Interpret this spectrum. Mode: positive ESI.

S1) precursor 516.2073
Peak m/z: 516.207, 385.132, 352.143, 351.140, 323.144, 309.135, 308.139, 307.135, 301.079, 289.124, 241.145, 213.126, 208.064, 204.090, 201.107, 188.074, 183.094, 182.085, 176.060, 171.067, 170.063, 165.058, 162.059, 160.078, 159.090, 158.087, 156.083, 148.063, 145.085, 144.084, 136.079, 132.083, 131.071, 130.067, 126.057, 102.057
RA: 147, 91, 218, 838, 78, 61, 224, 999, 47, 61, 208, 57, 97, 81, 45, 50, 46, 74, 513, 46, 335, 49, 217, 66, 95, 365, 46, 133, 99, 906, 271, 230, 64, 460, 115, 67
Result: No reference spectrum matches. Formula: undetermined. Low-mass fragments fit 126.057 C6H8NO2+, 102.057 C4H8NO2+. RT = 160 s

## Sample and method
Species: Homo sapiens
MS platform: maXis
Preparation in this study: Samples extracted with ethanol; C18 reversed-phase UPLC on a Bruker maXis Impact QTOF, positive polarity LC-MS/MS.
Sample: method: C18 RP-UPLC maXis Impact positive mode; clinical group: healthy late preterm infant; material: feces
